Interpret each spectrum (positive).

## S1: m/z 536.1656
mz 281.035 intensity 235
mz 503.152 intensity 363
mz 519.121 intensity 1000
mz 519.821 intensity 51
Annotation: Reads as siloxane background ion. This scan alone may not settle the call. It comes off at 43.3 min.

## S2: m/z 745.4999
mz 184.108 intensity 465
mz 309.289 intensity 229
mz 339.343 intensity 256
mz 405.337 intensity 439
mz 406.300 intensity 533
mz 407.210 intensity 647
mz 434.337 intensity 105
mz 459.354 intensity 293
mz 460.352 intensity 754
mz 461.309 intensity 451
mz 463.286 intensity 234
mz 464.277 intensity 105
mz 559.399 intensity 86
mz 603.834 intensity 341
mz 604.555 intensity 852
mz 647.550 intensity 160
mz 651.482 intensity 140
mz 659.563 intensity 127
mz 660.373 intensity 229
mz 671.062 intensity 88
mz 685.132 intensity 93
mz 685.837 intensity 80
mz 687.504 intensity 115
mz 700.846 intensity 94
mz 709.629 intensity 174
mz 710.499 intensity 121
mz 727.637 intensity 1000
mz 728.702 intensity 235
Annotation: Best ion formula, uncertain: C40H74O10P+. This ion alone may not settle the call. It comes off at 43.5 min.

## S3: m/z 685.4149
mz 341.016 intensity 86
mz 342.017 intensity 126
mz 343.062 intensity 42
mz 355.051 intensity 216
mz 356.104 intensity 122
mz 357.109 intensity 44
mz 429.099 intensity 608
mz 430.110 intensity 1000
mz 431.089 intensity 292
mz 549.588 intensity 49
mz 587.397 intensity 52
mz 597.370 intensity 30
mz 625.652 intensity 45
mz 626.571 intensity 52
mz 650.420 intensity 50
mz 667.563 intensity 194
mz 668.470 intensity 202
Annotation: Reads as siloxane background ion. This scan alone may not settle the call. It comes off at 43.7 min.

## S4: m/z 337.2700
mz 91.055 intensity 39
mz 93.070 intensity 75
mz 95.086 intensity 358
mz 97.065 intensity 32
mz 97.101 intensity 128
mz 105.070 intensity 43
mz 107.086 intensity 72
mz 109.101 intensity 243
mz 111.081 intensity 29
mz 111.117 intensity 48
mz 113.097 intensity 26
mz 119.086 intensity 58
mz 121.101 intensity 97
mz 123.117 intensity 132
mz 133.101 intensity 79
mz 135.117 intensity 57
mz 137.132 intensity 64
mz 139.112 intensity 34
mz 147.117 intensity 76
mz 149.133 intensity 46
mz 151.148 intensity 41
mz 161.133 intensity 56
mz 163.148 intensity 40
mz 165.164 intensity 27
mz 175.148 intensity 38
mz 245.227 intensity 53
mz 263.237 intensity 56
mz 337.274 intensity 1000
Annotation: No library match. No confident formula. Fragments with one fitting formula: 137.132 C10H17+, 135.117 C10H15+, 133.101 C10H13+, 123.117 C9H15+, 121.101 C9H13+, 119.086 C9H11+, 113.097 C7H13O+, 111.117 C8H15+, 109.101 C8H13+, 107.086 C8H11+, 105.070 C8H9+, 97.101 C7H13+, 97.065 C6H9O+, 95.086 C7H11+, 93.070 C7H9+, 91.055 C7H7+. It comes off at 43.8 min.

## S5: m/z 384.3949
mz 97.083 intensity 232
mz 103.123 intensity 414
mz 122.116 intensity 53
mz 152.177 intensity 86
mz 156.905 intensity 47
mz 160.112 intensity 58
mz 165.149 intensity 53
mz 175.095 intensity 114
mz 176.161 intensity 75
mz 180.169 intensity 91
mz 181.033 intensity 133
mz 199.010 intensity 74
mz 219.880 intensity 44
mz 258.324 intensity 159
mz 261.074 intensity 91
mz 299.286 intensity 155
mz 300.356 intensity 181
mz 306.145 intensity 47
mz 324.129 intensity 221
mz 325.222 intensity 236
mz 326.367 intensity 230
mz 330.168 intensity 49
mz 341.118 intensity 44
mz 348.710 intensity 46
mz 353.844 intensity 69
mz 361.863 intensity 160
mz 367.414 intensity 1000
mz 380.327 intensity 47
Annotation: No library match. No confident formula. Fragments with one fitting formula: 160.112 C11H14N+, 103.123 C5H15N2+. It comes off at 44.4 min.

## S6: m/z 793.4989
mz 93.070 intensity 42 C7H9+
mz 95.086 intensity 136 C7H11+
mz 97.101 intensity 50 C7H13+
mz 107.086 intensity 35
mz 109.101 intensity 87 C8H13+
mz 120.966 intensity 608
mz 121.101 intensity 57 C9H13+
mz 123.117 intensity 52 C9H15+
mz 133.101 intensity 34
mz 135.117 intensity 32
mz 176.993 intensity 30
mz 184.073 intensity 33
mz 195.003 intensity 145 C3H9NaO6P+
mz 245.227 intensity 42 C18H29+
mz 311.258 intensity 189 C19H35O3+
mz 335.258 intensity 39
mz 337.274 intensity 1000 C21H37O3+
mz 339.289 intensity 66
mz 359.256 intensity 156 C21H36NaO3+
mz 363.290 intensity 144 C23H39O3+
mz 431.217 intensity 43 C19H37NaO7P+
mz 457.233 intensity 245
Annotation: Best ion formula, uncertain: C42H75NaO10P+. It comes off at 44.4 min.

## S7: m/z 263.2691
mz 132.138 intensity 1000 C7H18NO+
mz 187.052 intensity 196
Annotation: Best ion formula, uncertain: C14H35N2O2+. It comes off at 44.4 min.

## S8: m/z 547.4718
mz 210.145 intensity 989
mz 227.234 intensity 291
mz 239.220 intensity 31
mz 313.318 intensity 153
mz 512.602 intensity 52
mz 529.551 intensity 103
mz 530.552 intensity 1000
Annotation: Best ion formula, uncertain: C35H63O4+. This scan alone may not settle the call. Much of the strong signal is not assigned to this ion. It comes off at 45.1 min.

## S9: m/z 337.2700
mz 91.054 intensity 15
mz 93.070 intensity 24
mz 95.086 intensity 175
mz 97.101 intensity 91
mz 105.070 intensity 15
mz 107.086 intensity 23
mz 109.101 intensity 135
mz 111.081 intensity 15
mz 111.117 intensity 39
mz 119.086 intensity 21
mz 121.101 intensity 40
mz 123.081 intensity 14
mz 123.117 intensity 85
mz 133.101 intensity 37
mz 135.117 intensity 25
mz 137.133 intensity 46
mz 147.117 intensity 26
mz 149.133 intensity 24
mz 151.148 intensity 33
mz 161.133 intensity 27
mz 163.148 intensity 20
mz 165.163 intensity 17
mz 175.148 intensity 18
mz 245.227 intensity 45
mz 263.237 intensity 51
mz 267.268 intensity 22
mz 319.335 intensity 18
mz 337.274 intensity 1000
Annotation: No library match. No confident formula. Fragments with one fitting formula: 137.133 C10H17+, 135.117 C10H15+, 133.101 C10H13+, 123.117 C9H15+, 121.101 C9H13+, 119.086 C9H11+, 111.117 C8H15+, 111.081 C7H11O+, 109.101 C8H13+, 107.086 C8H11+, 105.070 C8H9+, 97.101 C7H13+, 95.086 C7H11+, 93.070 C7H9+, 91.054 C7H7+. It comes off at 45.1 min.

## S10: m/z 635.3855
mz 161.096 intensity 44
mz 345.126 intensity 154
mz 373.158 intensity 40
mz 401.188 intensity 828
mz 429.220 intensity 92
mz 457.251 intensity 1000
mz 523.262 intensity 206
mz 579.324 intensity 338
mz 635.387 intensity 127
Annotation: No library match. Ranked ion formulas (unconfirmed): C39H56O5P+ 0.35. Precursor loses C4H8 to 579.324. It comes off at 45.2 min.

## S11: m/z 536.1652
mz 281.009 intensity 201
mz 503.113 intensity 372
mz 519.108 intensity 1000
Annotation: Reads as siloxane background ion. This scan alone may not settle the call. It comes off at 45.3 min.

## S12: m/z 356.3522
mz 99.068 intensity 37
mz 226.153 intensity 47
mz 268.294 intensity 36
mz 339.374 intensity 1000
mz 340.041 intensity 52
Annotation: Best ion formula, uncertain: C22H46NO2+. It comes off at 45.4 min.

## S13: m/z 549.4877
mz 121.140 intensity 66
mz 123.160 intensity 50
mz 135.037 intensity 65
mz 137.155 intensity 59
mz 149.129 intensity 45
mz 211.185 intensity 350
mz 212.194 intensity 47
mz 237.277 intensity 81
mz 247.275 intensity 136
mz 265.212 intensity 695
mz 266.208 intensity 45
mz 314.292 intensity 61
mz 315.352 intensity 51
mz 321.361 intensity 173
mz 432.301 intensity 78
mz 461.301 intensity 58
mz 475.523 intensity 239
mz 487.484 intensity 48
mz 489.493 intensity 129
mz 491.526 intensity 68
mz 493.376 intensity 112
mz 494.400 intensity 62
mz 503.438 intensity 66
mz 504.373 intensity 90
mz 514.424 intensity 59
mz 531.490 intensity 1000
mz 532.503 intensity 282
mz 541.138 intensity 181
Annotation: Ion formula C35H65O4+; adduct and structure open. This scan alone may not settle the call. It comes off at 45.5 min.

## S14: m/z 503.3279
mz 149.045 intensity 31
mz 251.047 intensity 170 C12H12O4P+
mz 279.078 intensity 32
mz 307.110 intensity 598 C16H20O4P+
mz 335.141 intensity 261 C18H24O4P+
mz 363.172 intensity 772 C20H28O4P+
mz 391.204 intensity 1000 C22H32O4P+
mz 447.266 intensity 136 C26H40O4P+
mz 484.358 intensity 42
mz 485.361 intensity 64
Annotation: Tentatively bis(2,4-ditert-butylphenyl) ethyl phosphate, CCOP(=O)(Oc1ccc(C(C)(C)C)cc1C(C)(C)C)Oc1ccc(C(C)(C)C)cc1C(C)(C)C (C30H47O4P, [M+H]+). Class: Organic phosphoric acids and derivatives. It comes off at 45.6 min.
Candidates for C30H47O4P [M+H]+, with the chance of each: bis(2,4-ditert-butylphenyl) ethyl phosphate, CCOP(=O)(Oc1ccc(C(C)(C)C)cc1C(C)(C)C)Oc1ccc(C(C)(C)C)cc1C(C)(C)C (0.65) | other (0.35)

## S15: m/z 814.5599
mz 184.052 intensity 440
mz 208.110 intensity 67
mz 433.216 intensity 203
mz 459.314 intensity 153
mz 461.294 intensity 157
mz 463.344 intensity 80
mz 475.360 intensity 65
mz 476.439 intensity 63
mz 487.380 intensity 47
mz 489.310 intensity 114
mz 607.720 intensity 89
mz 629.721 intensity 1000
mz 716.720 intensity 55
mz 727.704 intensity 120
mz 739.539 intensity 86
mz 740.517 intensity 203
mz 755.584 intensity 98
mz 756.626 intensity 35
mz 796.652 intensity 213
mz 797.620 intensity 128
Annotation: Best ion formula, uncertain: C44H81NO10P+. This scan alone may not settle the call. Much of the strong signal is not assigned to this ion. It comes off at 45.8 min.

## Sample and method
Sample origin: Homo sapiens
Instrument: LTQ Orbitrap Velos
Study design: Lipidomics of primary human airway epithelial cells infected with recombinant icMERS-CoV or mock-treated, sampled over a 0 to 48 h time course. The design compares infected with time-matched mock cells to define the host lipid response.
Sample metadata: time: 0 h; material: primary human airway epithelial cells; method: lipidomics, positive mode, LC-MS/MS, LTQ Orbitrap Velos; extract: MPLEx chloroform/methanol, lipid phase; treatment: mock infection
Study: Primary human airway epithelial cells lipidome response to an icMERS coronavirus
